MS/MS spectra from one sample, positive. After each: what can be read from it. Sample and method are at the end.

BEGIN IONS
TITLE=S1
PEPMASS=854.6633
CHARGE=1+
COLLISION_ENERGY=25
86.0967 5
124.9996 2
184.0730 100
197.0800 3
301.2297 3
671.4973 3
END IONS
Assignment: Ion formula probably C49H93NO8P+. This scan alone may not settle the call. Confidence 0.83. Retention 11.6 min.
Annotated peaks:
  m/z 184.0730 C5H15NO4P+
  m/z 86.0967 C5H12N+

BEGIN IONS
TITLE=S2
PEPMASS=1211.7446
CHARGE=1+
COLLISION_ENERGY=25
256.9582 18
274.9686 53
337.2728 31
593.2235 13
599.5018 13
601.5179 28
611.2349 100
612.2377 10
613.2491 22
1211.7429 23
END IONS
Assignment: Ion formula probably C63H114NaO16P2+. Another ion of the same compound would help confirm this. Some main peaks are unassigned, so the spectrum may be mixed. Retention 11.6 min.

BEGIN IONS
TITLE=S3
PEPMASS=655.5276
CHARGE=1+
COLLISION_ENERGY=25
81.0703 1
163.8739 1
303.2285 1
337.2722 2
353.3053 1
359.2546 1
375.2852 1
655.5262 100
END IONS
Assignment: Composition C40H72NaO5+; not identified further. Another ion of the same compound would help confirm this. Retention 11.6 min.

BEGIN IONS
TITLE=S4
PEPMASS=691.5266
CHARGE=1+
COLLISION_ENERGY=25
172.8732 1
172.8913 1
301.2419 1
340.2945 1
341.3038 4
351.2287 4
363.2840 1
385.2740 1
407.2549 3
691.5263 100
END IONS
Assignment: Ion formula probably C43H72NaO5+. Retention 11.6 min.
Annotated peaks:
  m/z 691.5263 C43H72NaO5+ (precursor)
  m/z 407.2549 C25H36NaO3+
  m/z 385.2740 C25H37O3+
  m/z 351.2287 C22H32NaO2+

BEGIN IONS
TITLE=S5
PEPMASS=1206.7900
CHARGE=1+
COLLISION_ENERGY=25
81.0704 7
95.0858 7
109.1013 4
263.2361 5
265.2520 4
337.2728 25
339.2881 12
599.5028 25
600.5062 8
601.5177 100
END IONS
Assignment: Ion formula probably C63H118NO16P2+. Some main peaks are unassigned, so the spectrum may be mixed. Retention 11.7 min.

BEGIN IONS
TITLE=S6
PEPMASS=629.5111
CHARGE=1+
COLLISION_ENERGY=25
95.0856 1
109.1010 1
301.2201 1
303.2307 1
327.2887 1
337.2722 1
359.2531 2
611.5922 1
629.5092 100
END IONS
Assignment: Composition C38H70NaO5+; not identified further. Another ion of the same compound would help confirm this. Confidence 0.95. Retention 11.7 min.
Annotated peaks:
  m/z 629.5092 C38H70NaO5+ (precursor)
  m/z 337.2722 C19H38NaO3+
  m/z 327.2887 C20H39O3+
  m/z 303.2307 C18H32NaO2+
  m/z 109.1010 C8H13+
  m/z 95.0856 C7H11+

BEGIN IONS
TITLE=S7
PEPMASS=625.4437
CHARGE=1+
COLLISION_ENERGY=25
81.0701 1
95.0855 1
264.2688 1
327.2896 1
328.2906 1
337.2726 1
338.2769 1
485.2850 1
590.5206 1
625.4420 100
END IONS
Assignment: Composition C37H62NaO6+; not identified further. Another ion of the same compound would help confirm this. Retention 11.7 min.

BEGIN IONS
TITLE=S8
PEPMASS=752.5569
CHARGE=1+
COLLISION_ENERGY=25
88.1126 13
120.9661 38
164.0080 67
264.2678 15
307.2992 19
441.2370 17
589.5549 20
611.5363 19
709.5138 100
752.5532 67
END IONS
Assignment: Small ions: 88.1126 C5H14N+. Retention 11.7 min.

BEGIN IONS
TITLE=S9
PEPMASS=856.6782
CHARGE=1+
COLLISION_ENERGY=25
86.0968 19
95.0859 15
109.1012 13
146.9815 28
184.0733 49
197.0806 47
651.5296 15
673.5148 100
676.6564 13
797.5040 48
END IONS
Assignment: Small ions: 109.1012 C8H13+, 95.0859 C7H11+, 86.0968 C5H12N+. Retention 11.8 min.

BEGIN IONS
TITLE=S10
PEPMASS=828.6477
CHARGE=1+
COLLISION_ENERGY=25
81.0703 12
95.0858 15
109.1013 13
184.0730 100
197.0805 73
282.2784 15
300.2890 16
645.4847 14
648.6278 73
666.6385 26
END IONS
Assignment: Ion formula probably C47H91NO8P+. Retention 11.8 min.
Annotated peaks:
  m/z 666.6385 C42H84NO4+
  m/z 648.6278 C42H82NO3+
  m/z 645.4847 C36H70O7P+
  m/z 300.2890 C18H38NO2+
  m/z 282.2784 C18H36NO+
  m/z 197.0805 C10H13O4+
  m/z 184.0730 C5H15NO4P+
  m/z 109.1013 C8H13+
  m/z 95.0858 C7H11+
  m/z 81.0703 C6H9+

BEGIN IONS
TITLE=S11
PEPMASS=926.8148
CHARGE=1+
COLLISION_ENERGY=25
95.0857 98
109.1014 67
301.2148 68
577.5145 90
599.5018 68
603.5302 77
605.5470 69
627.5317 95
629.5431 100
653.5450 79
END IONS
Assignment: Small ions: 109.1014 C8H13+, 95.0857 C7H11+. Retention 11.8 min.

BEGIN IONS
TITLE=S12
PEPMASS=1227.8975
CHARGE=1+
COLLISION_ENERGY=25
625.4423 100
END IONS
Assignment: Composition C74H124NaO12+; not identified further. Another ion of the same compound would help confirm this. Some main peaks are unassigned, so the spectrum may be mixed. Retention 11.8 min.

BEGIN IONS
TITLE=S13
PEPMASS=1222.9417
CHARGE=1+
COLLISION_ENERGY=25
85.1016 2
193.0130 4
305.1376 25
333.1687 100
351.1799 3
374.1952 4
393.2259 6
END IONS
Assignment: [2M+NH4]+ of C37H62O6; a weak lead is 1-O,4-O-didecyl 2-O-octyl benzene-1,2,4-tricarboxylate, CCCCCCCCCCOC(=O)c1ccc(C(=O)OCCCCCCCCCC)c(C(=O)OCCCCCCCC)c1 or something close to it. Another ion of the same compound would help confirm this. Confidence 0.52. Retention 11.8 min.
Annotated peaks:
  m/z 374.1952 C21H28NO5+
  m/z 333.1687 C19H25O5+
  m/z 305.1376 C17H21O5+
  m/z 193.0130 C9H5O5+

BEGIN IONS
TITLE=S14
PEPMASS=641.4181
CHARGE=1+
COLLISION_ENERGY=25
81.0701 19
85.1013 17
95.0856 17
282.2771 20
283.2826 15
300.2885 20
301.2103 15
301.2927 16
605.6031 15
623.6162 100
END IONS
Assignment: Small ions: 95.0856 C7H11+, 85.1013 C6H13+, 81.0701 C6H9+. Retention 11.8 min.

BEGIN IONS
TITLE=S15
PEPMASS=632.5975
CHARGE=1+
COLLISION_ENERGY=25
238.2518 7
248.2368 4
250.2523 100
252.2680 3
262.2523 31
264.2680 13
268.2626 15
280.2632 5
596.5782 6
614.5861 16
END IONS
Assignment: Tentatively the lipid Cer 41:3;O2 (C41H77NO3, [M+H]+). Confidence 0.58. Retention 11.8 min.
Annotated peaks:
  m/z 614.5861 C41H76NO2+
  m/z 596.5782 C41H74NO+
  m/z 280.2632 C18H34NO+
  m/z 264.2680 C18H34N+
  m/z 262.2523 C18H32N+
  m/z 250.2523 C17H32N+

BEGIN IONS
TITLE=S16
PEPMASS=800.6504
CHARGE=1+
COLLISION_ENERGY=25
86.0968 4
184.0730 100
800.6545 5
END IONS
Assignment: Likely formula C46H90NO7P ([M+H]+, ion C46H91NO7P+). Confidence 0.89. Retention 11.8 min.
Annotated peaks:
  m/z 800.6545 C46H91NO7P+ (precursor)
  m/z 184.0730 C5H15NO4P+

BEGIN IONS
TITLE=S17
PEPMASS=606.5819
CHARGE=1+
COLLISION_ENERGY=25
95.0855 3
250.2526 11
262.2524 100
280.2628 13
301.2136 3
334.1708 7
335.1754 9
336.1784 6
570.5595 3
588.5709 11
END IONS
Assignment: Tentatively the lipid Cer 39:2;O2 (C39H75NO3, [M+H]+). Confidence 0.64. Retention 11.8 min.
Annotated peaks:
  m/z 588.5709 C39H74NO2+
  m/z 280.2628 C18H34NO+
  m/z 262.2524 C18H32N+
  m/z 250.2526 C17H32N+

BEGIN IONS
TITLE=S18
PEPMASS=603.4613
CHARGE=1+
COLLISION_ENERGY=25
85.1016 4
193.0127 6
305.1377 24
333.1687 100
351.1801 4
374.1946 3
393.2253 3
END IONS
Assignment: [M+H]+ of C37H62O6; a weak lead is 1-O,4-O-didecyl 2-O-octyl benzene-1,2,4-tricarboxylate, CCCCCCCCCCOC(=O)c1ccc(C(=O)OCCCCCCCCCC)c(C(=O)OCCCCCCCC)c1 or something close to it. Confidence 0.53. Retention 11.8 min.
Chance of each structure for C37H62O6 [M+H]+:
  1-O,2-O-didecyl 4-O-octyl benzene-1,2,4-tricarboxylate, CCCCCCCCCCOC(=O)c1ccc(C(=O)OCCCCCCCC)cc1C(=O)OCCCCCCCCCC 0.18
  2-O,4-O-didecyl 1-O-octyl benzene-1,2,4-tricarboxylate, CCCCCCCCCCOC(=O)c1ccc(C(=O)OCCCCCCCC)c(C(=O)OCCCCCCCCCC)c1 0.09
  1-O,4-O-didecyl 2-O-octyl benzene-1,2,4-tricarboxylate, CCCCCCCCCCOC(=O)c1ccc(C(=O)OCCCCCCCCCC)c(C(=O)OCCCCCCCC)c1 0.09
  something else 0.64
Annotated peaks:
  m/z 351.1801 C19H27O6+
  m/z 333.1687 C19H25O5+
  m/z 305.1377 C17H21O5+
  m/z 193.0127 C9H5O5+

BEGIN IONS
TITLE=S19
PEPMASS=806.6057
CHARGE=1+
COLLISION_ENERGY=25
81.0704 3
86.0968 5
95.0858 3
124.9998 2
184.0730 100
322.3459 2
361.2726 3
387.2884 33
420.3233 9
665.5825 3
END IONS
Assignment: Ion formula probably C47H85NO7P+. Confidence 0.69. Retention 11.8 min.
Annotated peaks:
  m/z 420.3233 C22H47NO4P+
  m/z 387.2884 C25H39O3+
  m/z 184.0730 C5H15NO4P+
  m/z 86.0968 C5H12N+

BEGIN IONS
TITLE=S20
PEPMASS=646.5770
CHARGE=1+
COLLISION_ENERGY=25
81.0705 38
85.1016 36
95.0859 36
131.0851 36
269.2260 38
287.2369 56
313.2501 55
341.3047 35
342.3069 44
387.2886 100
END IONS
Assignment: Ion formula probably C41H76NO4+. Confidence 0.82. Retention 11.9 min.
Annotated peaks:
  m/z 341.3047 C21H41O3+
  m/z 287.2369 C20H31O+
  m/z 269.2260 C20H29+
  m/z 131.0851 C10H11+
  m/z 95.0859 C7H11+
  m/z 85.1016 C6H13+
  m/z 81.0705 C6H9+

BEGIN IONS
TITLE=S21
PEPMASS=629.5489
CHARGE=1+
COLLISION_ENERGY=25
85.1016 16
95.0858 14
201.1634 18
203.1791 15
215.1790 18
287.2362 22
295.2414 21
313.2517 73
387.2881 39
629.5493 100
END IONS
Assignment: Composition C41H73O4+; not identified further. Confidence 1.00. Retention 11.9 min.
Annotated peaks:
  m/z 629.5493 C41H73O4+ (precursor)
  m/z 295.2414 C22H31+
  m/z 287.2362 C20H31O+
  m/z 215.1790 C16H23+
  m/z 203.1791 C15H23+
  m/z 201.1634 C15H21+
  m/z 95.0858 C7H11+
  m/z 85.1016 C6H13+

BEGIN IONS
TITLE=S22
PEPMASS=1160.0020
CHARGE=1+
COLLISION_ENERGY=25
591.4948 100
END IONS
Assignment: Composition C70H136NaO10+; not identified further. Another ion of the same compound would help confirm this. Some main peaks are unassigned, so the spectrum may be mixed. Retention 11.9 min.

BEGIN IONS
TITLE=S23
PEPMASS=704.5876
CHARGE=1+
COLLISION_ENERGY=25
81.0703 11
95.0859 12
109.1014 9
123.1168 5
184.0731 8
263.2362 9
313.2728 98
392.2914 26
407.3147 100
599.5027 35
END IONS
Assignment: Small ions: 123.1168 C9H15+, 109.1014 C8H13+, 95.0859 C7H11+, 81.0703 C6H9+. Retention 11.9 min.

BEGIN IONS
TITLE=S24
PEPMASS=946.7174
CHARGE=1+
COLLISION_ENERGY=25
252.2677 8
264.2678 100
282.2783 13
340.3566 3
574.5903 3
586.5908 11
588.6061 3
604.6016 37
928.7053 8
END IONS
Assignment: Composition C52H100NO13+; not identified further. Retention 11.9 min.

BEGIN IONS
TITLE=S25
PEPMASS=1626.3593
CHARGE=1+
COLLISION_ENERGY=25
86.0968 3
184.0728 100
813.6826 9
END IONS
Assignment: [2M+H]+ of SM 42:2;O2, C47H93N2O6P. Another ion of the same compound would help confirm this. Confidence 0.93. Retention 11.9 min.

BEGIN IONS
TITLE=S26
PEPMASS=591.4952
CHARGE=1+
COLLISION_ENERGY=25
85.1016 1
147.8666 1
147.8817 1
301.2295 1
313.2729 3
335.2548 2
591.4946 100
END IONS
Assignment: Ion formula probably C35H68NaO5+. Retention 11.9 min.
Annotated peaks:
  m/z 591.4946 C35H68NaO5+ (precursor)
  m/z 335.2548 C19H36NaO3+
  m/z 313.2729 C19H37O3+
  m/z 85.1016 C6H13+

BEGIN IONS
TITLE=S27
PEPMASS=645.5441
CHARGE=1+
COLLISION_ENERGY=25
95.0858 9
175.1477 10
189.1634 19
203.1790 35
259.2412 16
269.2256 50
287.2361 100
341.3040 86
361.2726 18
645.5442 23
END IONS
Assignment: Composition C41H73O5+; not identified further. Retention 11.9 min.

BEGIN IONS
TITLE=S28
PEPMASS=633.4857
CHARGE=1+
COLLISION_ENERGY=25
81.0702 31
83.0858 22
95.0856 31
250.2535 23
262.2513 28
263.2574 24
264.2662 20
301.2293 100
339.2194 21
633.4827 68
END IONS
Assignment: Small ions: 95.0856 C7H11+, 83.0858 C6H11+, 81.0702 C6H9+. Retention 11.9 min.

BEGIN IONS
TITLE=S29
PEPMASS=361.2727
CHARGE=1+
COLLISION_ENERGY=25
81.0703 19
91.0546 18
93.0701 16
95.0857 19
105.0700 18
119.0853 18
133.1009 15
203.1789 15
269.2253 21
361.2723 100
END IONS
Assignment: Composition C23H37O3+; not identified further. Possibly formed in the source. Confidence 1.00. Retention 11.9 min.
Annotated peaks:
  m/z 361.2723 C23H37O3+ (precursor)
  m/z 203.1789 C15H23+
  m/z 133.1009 C10H13+
  m/z 119.0853 C9H11+
  m/z 105.0700 C8H9+
  m/z 95.0857 C7H11+
  m/z 93.0701 C7H9+
  m/z 91.0546 C7H7+
  m/z 81.0703 C6H9+

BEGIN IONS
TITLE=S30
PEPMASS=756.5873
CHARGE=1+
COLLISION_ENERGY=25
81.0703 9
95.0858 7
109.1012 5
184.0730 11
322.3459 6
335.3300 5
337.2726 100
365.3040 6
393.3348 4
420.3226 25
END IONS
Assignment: Composition C43H83NO7P+; not identified further. Retention 12.0 min.

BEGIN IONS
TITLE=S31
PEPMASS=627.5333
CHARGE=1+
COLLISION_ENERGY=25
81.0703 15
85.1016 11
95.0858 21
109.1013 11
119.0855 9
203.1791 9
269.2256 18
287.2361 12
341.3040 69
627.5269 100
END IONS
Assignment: Small ions: 119.0855 C9H11+, 109.1013 C8H13+, 95.0858 C7H11+, 85.1016 C6H13+, 81.0703 C6H9+. Retention 12.0 min.

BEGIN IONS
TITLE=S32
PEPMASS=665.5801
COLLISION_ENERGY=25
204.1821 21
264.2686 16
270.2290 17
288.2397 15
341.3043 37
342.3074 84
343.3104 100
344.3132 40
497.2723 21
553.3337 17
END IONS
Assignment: Ion formula probably C40H77N2O5+. Another ion of the same compound would help confirm this. Retention 12.0 min.

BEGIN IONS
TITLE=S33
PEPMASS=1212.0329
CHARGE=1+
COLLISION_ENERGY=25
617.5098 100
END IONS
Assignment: Composition C74H140NaO10+; not identified further. Another ion of the same compound would help confirm this. Some main peaks are unassigned, so the spectrum may be mixed. Retention 12.0 min.

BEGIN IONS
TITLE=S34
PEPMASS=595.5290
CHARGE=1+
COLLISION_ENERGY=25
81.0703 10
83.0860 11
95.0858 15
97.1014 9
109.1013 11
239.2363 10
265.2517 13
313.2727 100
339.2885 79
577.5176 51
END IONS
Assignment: Composition C37H71O5+; not identified further. Confidence 1.00. Retention 12.0 min.
Annotated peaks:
  m/z 577.5176 C37H69O4+
  m/z 339.2885 C21H39O3+
  m/z 239.2363 C16H31O+
  m/z 109.1013 C8H13+
  m/z 97.1014 C7H13+
  m/z 95.0858 C7H11+
  m/z 83.0860 C6H11+
  m/z 81.0703 C6H9+

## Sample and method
Organism or sample type: Mus musculus
MS platform: Thermo Q Exactive Plus Orbitrap
This injection: method: positive mode, reversed phase C18; material: liver; treatment: 24 h fasting then N-acetylcysteine; time: 3 h NAC; genotype: wild type; chromatography: Reversed phase; ACQUITY UPLC CSH C18 (100 x 2.1mm,1.7um)
Project: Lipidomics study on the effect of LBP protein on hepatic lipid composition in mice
